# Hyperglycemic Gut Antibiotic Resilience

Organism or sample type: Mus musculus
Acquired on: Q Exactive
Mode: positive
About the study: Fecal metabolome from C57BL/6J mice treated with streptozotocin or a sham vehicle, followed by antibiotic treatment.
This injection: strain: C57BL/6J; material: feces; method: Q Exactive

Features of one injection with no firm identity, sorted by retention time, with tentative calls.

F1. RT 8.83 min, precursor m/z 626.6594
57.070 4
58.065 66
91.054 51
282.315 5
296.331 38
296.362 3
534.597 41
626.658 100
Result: Tentatively benzyl-methyl-dioctadecylazanium, CCCCCCCCCCCCCCCCCC[N+](C)(CCCCCCCCCCCCCCCCCC)Cc1ccccc1 or a related isomer (C44H84N, [M]+). Likely class: Benzene and substituted derivatives. Estimated probability 0.67.
Annotated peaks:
626.658 = C44H84N+ precursor
534.597 = C37H76N+ (C7H8 lost)
296.331 = C20H42N+
282.315 = C19H40N+
91.054 = C7H7+
58.065 = C3H8N+
57.070 = C4H9+
Possible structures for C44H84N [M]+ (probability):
benzyl-methyl-dioctadecylazanium, CCCCCCCCCCCCCCCCCC[N+](C)(CCCCCCCCCCCCCCCCCC)Cc1ccccc1 (0.67)
none of these (0.33)

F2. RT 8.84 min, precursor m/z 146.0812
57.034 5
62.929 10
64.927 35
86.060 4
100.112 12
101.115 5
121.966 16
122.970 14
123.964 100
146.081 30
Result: Best ion formula, uncertain: C6H12NO3+. This spectrum alone may not be enough to confirm it. Much of the strong signal is not assigned to this ion.

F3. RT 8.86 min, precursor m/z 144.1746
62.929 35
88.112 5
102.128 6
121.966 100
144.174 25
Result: Best ion formula, uncertain: C9H22N+. Much of the strong signal is not assigned to this ion.

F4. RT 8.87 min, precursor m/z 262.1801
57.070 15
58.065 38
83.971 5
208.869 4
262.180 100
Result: Ion formula C16H24NO2+; adduct and structure open. Estimated probability 0.98.
Annotated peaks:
262.180 = C16H24NO2+ precursor
58.065 = C3H8N+
57.070 = C4H9+
Possible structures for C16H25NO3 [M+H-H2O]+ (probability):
Axomadol, COc1cccc(C2(O)CC(O)CCC2CN(C)C)c1 (0.29)
none of these (0.71)

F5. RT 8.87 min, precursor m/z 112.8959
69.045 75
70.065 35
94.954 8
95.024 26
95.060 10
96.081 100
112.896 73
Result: Unknown.

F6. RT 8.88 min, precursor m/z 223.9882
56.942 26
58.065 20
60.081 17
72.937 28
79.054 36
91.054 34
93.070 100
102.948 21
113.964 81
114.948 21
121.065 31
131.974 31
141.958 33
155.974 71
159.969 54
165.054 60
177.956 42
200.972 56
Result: Reads as inorganic or metal-containing ion. Estimated probability 0.80.

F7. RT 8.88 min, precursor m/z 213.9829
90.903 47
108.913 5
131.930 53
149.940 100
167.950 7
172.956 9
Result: Reads as inorganic or metal-containing ion. Estimated probability 0.80.

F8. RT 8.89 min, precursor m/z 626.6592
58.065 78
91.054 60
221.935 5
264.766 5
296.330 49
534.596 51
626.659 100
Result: Tentatively benzyl-methyl-dioctadecylazanium, CCCCCCCCCCCCCCCCCC[N+](C)(CCCCCCCCCCCCCCCCCC)Cc1ccccc1 or a related isomer (C44H84N, [M]+). Likely class: Benzene and substituted derivatives. Estimated probability 0.67.
Annotated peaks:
626.659 = C44H84N+ precursor
534.596 = C37H76N+ (C7H8 lost)
296.330 = C20H42N+
91.054 = C7H7+
58.065 = C3H8N+
Possible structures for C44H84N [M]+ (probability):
benzyl-methyl-dioctadecylazanium, CCCCCCCCCCCCCCCCCC[N+](C)(CCCCCCCCCCCCCCCCCC)Cc1ccccc1 (0.67)
none of these (0.33)

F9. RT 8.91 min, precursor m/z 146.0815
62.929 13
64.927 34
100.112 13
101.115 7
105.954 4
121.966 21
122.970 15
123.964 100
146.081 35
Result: Best ion formula, uncertain: C6H12NO3+. This spectrum alone may not be enough to confirm it. Much of the strong signal is not assigned to this ion.

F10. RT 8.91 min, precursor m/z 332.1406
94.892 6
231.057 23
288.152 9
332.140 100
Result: Best ion formula, uncertain: C19H23ClNO2+. Estimated probability 0.60.
Annotated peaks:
332.140 = C19H23ClNO2+ precursor
288.152 = C18H23ClN+ (CO2 lost)
231.057 = C14H12ClO+ (C5H11NO lost)
Possible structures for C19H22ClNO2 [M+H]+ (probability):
COc1ccc(CN2CCC(O)CC2)cc1-c1cccc(Cl)c1 (0.06)
COc1cc(CN2CCC(O)CC2)ccc1-c1ccc(Cl)cc1 (0.05)
none of these (0.89)

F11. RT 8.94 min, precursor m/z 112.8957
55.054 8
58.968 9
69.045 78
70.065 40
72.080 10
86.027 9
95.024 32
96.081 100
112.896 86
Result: No annotation.

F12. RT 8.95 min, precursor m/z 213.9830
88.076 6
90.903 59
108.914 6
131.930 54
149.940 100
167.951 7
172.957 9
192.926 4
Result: Reads as inorganic or metal-containing ion. Estimated probability 0.80.

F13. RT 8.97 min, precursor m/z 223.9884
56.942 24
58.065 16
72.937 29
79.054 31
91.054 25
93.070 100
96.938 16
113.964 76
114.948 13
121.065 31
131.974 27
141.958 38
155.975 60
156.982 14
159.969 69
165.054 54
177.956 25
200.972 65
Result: Reads as inorganic or metal-containing ion. Estimated probability 0.80.

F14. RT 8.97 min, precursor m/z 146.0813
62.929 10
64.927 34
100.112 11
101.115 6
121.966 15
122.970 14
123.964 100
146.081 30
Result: Best ion formula, uncertain: C6H12NO3+. This spectrum alone may not be enough to confirm it. Much of the strong signal is not assigned to this ion.

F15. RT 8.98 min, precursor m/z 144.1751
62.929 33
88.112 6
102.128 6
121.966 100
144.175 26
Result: Best ion formula, uncertain: C9H22N+. Much of the strong signal is not assigned to this ion.
